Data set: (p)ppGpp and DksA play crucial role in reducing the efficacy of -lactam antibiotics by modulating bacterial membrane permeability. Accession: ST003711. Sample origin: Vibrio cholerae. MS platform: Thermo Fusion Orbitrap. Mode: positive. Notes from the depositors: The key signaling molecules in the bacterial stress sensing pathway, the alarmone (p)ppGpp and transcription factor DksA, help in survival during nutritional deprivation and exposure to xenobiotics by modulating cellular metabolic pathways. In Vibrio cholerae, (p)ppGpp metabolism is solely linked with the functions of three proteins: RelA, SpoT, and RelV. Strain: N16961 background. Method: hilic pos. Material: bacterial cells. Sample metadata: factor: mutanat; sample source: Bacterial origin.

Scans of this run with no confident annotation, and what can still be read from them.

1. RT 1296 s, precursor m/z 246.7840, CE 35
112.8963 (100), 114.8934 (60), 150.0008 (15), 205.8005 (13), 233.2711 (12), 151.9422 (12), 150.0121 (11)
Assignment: Likely inorganic or metal-containing ion. (p = 0.80)

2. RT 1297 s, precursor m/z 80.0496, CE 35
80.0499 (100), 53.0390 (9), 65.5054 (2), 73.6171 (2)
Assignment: Ion formula C5H6N+; adduct and structure open. A better scan would help confirm this. (p = 0.97).
Fragment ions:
80.0499 C5H6N+ precursor
53.0390 C4H5+ (HCN lost)

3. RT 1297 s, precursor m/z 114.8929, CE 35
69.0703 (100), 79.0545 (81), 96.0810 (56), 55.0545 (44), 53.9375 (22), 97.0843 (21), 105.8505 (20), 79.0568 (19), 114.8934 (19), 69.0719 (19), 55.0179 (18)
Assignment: No formula scored well. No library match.

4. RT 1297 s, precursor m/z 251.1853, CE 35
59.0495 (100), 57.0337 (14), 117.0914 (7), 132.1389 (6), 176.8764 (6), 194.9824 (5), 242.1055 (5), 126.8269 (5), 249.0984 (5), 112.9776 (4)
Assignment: [M+H]+ of C12H26O5; best candidate, uncertain: Tetrapropylene glycol, CC(O)COC(C)COC(C)COC(C)CO. Likely class: Organooxygen compounds. (p = 0.52).
Chance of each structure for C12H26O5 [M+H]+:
Tetrapropylene glycol, CC(O)COC(C)COC(C)COC(C)CO: 0.52
CC(O)COC(C)COCC(C)OCC(C)O: 0.06
1-[2-[2-(2-hydroxypropoxy)propoxy]propoxy]propan-2-ol, CC(O)COCC(C)OCC(C)OCC(C)O: 0.05
CC(O)COCC(C)OC(C)COCC(C)O: 0.05
3-[3-[3-(3-hydroxypropoxy)propoxy]propoxy]propan-1-ol, OCCCOCCCOCCCOCCCO: 0.05
something else: 0.27
Fragment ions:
117.0914 C6H13O2+ (C6H14O3 lost)
59.0495 C3H7O+ (C9H20O4 lost)
57.0337 C3H5O+ (C9H22O4 lost)

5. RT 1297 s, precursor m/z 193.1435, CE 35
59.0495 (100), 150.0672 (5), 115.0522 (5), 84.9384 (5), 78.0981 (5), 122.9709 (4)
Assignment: Best ion formula, uncertain: C9H21O4+. (p = 0.88).
Fragment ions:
59.0495 C3H7O+ (C6H14O3 lost)

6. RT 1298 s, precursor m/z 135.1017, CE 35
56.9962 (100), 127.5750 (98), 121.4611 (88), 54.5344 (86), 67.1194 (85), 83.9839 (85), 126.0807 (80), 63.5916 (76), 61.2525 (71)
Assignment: Best ion formula, uncertain: C6H15O3+. Some main peaks are unassigned, so the spectrum may be mixed.

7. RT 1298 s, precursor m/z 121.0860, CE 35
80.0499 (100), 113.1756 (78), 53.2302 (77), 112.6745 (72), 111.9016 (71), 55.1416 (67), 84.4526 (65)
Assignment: Ion formula C5H13O3+; adduct and structure open. A better scan would help confirm this. Some main peaks are unassigned, so the spectrum may be mixed.

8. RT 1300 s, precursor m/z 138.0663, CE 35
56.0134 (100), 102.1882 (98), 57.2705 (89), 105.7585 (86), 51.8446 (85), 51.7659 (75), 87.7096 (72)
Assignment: Ion formula C6H8N3O+; adduct and structure open. A better scan would help confirm this. Some main peaks are unassigned, so the spectrum may be mixed.

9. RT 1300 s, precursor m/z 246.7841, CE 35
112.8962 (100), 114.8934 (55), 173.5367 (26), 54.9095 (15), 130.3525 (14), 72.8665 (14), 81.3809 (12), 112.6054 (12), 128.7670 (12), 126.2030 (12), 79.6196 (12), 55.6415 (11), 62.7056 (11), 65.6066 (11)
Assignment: Likely inorganic or metal-containing ion. A better scan would help confirm this. (p = 0.78)

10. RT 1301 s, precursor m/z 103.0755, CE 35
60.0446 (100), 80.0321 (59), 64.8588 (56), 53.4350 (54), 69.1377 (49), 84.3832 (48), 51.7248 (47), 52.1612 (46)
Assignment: Ion formula C5H11O2+; adduct and structure open. A better scan would help confirm this. Some main peaks are unassigned, so the spectrum may be mixed.

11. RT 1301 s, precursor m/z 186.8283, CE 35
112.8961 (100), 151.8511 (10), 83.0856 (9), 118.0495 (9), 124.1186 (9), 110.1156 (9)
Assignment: Likely inorganic or metal-containing ion. A better scan would help confirm this. (p = 0.78)

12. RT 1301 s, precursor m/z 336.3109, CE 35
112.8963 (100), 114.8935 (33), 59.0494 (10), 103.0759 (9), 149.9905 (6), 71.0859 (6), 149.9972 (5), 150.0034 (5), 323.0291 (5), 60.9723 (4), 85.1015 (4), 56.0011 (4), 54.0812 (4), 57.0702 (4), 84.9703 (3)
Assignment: No formula scored well. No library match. The spectrum may be mixed.

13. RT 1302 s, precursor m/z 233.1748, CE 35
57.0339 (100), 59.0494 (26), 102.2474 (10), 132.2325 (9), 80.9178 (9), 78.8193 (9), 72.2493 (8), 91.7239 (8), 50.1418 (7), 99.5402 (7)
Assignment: Ion formula C12H25O4+; adduct and structure open. (p = 0.97).
Chance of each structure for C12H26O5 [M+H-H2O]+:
Tetrapropylene glycol, CC(O)COC(C)COC(C)COC(C)CO: 0.10
something else: 0.90
Fragment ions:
59.0494 C3H7O+ (C9H18O3 lost)
57.0339 C3H5O+ (C9H20O3 lost)

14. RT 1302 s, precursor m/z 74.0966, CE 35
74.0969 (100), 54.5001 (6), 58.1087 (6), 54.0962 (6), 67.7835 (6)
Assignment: Best ion formula, uncertain: C4H12N+. A better scan would help confirm this.

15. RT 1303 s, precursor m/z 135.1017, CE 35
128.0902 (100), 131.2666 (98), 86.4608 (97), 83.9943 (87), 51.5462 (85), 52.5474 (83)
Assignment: Ion formula C6H15O3+; adduct and structure open. This ion alone may not settle the call. Some main peaks are unassigned, so the spectrum may be mixed.
